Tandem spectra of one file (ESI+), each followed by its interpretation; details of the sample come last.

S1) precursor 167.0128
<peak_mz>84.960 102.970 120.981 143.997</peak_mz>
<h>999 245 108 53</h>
Reads as inorganic or metal-containing ion. (p = 0.80). RT 1.6 min.

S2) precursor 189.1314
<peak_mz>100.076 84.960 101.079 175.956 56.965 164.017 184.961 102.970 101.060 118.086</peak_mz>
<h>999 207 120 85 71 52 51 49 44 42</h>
Ion C9H18NO3+, likely [M+H]+ of C9H17NO3; structure open. The selected precursor is its M+1 isotope peak. (p = 0.89). RT 1.6 min.

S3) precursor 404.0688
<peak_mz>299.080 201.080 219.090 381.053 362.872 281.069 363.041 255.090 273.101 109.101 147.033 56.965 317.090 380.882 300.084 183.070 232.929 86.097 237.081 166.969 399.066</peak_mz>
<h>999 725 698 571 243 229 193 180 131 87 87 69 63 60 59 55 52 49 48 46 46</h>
By mass alone: 109.101 C8H13+. RT 1.7 min.

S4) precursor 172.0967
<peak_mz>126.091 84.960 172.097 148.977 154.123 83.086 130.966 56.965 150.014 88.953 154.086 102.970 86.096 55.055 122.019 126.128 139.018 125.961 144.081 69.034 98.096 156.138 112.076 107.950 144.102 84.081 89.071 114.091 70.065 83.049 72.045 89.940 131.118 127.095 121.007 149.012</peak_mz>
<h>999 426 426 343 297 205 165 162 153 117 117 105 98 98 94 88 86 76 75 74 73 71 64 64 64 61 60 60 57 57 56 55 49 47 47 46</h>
Ion C8H14NO3+, likely [M+H]+ of C8H13NO3; structure open. RT 1.7 min.

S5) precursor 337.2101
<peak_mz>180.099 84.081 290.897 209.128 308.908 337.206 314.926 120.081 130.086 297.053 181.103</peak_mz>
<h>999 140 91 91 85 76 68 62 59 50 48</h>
Tentative composition C16H30N2NaO4+. This scan alone may not settle the call. (p = 0.64). RT 1.7 min.
Peak formulas, by exact mass: 84.081 C5H10N+ | 120.081 C8H10N+ | 130.086 C6H12NO2+ | 180.099 C8H15NNaO2+ | 209.128 C11H17N2O2+ | 337.206 C16H30N2NaO4+ precursor

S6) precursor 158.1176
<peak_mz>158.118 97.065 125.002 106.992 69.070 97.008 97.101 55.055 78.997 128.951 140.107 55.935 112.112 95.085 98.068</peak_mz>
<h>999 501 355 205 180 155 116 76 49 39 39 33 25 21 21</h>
Ion formula C8H16NO2+; adduct and structure open. This scan alone may not settle the call. (p = 0.98). RT 1.7 min.
Peak formulas, by exact mass: 55.055 C4H7+ | 69.070 C5H9+ | 95.085 C7H11+ | 97.065 C6H9O+ | 97.101 C7H13+ | 112.112 C7H14N+ | 140.107 C8H14NO+ | 158.118 C8H16NO2+ precursor

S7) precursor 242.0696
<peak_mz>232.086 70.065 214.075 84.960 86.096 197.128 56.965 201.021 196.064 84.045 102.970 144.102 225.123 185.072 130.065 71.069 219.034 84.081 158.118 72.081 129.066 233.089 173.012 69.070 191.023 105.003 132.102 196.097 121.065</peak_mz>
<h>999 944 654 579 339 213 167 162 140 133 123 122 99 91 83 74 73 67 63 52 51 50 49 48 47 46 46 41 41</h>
Mass differences fit CO to 214.075, CH2O2 to 196.064. By mass alone: 144.102 C7H14NO2+, 130.065 C9H8N+, 129.066 C5H9N2O2+, 86.096 C5H12N+, 84.081 C5H10N+, 84.045 C4H6NO+, 72.081 C4H10N+, 70.065 C4H8N+. RT 1.7 min.

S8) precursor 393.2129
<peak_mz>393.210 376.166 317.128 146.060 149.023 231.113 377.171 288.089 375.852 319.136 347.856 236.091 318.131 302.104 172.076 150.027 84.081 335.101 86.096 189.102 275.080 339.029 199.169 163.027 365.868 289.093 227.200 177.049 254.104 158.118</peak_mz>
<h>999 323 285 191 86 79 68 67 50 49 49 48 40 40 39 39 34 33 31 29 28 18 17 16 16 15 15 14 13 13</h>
By mass alone: 86.096 C5H12N+, 84.081 C5H10N+. RT 1.7 min.

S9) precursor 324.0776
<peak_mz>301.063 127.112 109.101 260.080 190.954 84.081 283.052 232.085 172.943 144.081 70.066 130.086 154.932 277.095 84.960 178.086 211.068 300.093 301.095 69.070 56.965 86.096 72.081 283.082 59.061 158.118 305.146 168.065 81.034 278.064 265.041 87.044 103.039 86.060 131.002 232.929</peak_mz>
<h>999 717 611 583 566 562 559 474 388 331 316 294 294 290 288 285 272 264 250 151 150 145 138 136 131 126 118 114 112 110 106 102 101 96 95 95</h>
By mass alone: 144.081 C10H10N+, 109.101 C8H13+, 103.039 C4H7O3+, 87.044 C4H7O2+, 86.096 C5H12N+, 86.060 C4H8NO+, 84.081 C5H10N+, 81.034 C5H5O+, 72.081 C4H10N+, 70.066 C4H8N+, 69.070 C5H9+, 59.061 C2H7N2+. RT 1.7 min.

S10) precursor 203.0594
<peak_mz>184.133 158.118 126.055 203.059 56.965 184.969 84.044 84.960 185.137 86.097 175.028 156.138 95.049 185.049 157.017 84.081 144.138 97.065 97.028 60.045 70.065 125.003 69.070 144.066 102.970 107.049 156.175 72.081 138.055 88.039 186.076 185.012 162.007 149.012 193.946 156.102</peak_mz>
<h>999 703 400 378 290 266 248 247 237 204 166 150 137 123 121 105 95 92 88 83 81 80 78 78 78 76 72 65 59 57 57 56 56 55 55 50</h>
Mass differences fit H2O to 185.049, C2H4 to 175.028, C2H6O to 157.017. By mass alone: 144.066 C6H10NO3+, 138.055 C7H8NO2+, 126.055 C6H8NO2+, 107.049 C7H7O+, 97.065 C6H9O+, 97.028 C5H5O2+, 95.049 C6H7O+, 88.039 C3H6NO2+, 86.097 C5H12N+, 84.081 C5H10N+, 84.044 C4H6NO+, 72.081 C4H10N+, 70.065 C4H8N+, 69.070 C5H9+, 60.045 C2H6NO+. RT 1.7 min.

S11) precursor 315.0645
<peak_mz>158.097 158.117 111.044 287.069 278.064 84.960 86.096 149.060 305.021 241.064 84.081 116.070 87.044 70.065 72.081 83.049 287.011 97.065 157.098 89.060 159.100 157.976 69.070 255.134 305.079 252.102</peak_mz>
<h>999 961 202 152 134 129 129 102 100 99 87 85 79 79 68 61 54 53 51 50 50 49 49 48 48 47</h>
Mass differences fit CO to 287.069. By mass alone: 158.097 C11H12N+, 116.070 C5H10NO2+, 111.044 C6H7O2+, 97.065 C6H9O+, 89.060 C4H9O2+, 87.044 C4H7O2+, 86.096 C5H12N+, 84.081 C5H10N+, 83.049 C5H7O+, 72.081 C4H10N+, 70.065 C4H8N+. RT 1.7 min.

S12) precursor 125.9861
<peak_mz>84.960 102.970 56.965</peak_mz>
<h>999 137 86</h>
Probably not a sample metabolite as such: calcium adduct ion, CaC3H4NO2+. (p = 0.65). RT 1.7 min.

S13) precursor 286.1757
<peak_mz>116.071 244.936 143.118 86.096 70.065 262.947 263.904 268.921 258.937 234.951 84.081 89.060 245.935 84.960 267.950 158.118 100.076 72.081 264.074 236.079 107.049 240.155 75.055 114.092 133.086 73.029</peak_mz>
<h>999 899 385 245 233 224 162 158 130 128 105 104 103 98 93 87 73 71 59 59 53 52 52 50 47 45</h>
Ion C13H24N3O4+, likely [M+H]+ of C13H23N3O4; structure open. (p = 0.80). RT 1.8 min.
Peak formulas, by exact mass: 70.065 C4H8N+ | 72.081 C4H10N+ | 73.029 C3H5O2+ | 75.055 C2H7N2O+ | 84.081 C5H10N+ | 86.096 C5H12N+ | 89.060 C4H9O2+ | 100.076 C5H10NO+ | 107.049 C7H7O+ | 114.092 C6H12NO+ | 116.071 C5H10NO2+ | 133.086 C6H13O3+ | 143.118 C7H15N2O+ | 158.118 C8H16NO2+
Ranked candidates for C13H23N3O4 [M+H]+: CC(C)CC(N)C(=O)NCC(=O)N1CCCC1C(=O)O: 15% | Gly-Leu-Pro, CC(C)CC(NC(=O)CN)C(=O)N1CCCC1C(=O)O: 13% | Gly-Ile-Pro, CCC(C)C(NC(=O)CN)C(=O)N1CCCC1C(=O)O: 9% | Ile-Gly-Pro, CCC(C)C(N)C(=O)NCC(=O)N1CCCC1C(=O)O: 6% | Ala-Val-Pro, CC(N)C(=O)NC(C(=O)N1CCCC1C(=O)O)C(C)C: 5% | not listed: 52%

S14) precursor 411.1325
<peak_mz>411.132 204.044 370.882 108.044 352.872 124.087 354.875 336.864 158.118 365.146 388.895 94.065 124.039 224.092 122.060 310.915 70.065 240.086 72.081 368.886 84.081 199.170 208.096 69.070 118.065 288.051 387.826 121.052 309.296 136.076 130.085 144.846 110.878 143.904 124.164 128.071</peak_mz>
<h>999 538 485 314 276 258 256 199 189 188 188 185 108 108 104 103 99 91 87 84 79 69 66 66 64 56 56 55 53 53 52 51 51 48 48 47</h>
Ion C17H23N4O6S+, likely [M+H]+ of C17H22N4O6S; structure open. Class: Benzene and substituted derivatives. (p = 0.87). RT 1.8 min.
Peak formulas, by exact mass: 69.070 C5H9+ | 70.065 C4H8N+ | 72.081 C4H10N+ | 84.081 C5H10N+ | 94.065 C6H8N+ | 108.044 C6H6NO+ | 118.065 C8H8N+ | 121.052 C7H7NO+• | 122.060 C7H8NO+ | 124.039 C6H6NO2+ | 124.087 C6H10N3+ | 128.071 C6H10NO2+ | 136.076 C8H10NO+ | 158.118 C8H16NO2+ | 208.096 C11H14NO3+ | 224.092 C11H14NO4+ | 240.086 C11H14NO5+ | 288.051 C14H10NO6+ | 365.146 C16H21N4O6+ | 411.132 C17H23N4O6S+ precursor
Ranked candidates for C17H22N4O6S [M+H]+: Cc1cc(C)nc(NS(=O)(=O)c2ccc(NC3OCC(O)C(O)C3O)cc2)n1 (in silico): 20% | not listed: 80%

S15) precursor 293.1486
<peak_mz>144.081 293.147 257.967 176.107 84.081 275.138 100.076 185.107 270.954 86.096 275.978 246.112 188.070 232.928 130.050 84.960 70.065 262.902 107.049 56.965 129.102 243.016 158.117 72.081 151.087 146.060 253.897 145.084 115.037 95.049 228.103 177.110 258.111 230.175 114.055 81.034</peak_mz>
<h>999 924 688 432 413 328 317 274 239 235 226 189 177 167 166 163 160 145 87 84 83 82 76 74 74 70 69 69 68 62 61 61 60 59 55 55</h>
Mass differences fit H2O to 275.138. By mass alone: 151.087 C8H11N2O+, 144.081 C10H10N+, 130.050 C5H8NO3+, 114.055 C5H8NO2+, 107.049 C7H7O+, 100.076 C5H10NO+, 95.049 C6H7O+, 86.096 C5H12N+, 84.081 C5H10N+, 81.034 C5H5O+, 72.081 C4H10N+, 70.065 C4H8N+. RT 1.8 min.

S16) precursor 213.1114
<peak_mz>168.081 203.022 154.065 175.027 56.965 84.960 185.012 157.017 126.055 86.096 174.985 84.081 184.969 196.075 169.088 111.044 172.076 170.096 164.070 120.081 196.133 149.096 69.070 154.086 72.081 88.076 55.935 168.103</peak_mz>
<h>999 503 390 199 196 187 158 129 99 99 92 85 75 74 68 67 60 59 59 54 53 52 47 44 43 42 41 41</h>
By mass alone: 170.096 C12H12N+, 120.081 C8H10N+, 84.081 C5H10N+. RT 1.8 min.

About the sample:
Organism: Homo sapiens
Acquired on: Q Exactive
Study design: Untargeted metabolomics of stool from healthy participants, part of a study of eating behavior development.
This injection: method: C18 RP-UHPLC, Q Exactive, positive mode; material: stool; clinical group: healthy; extract: ethanol-water (9:1)
Study: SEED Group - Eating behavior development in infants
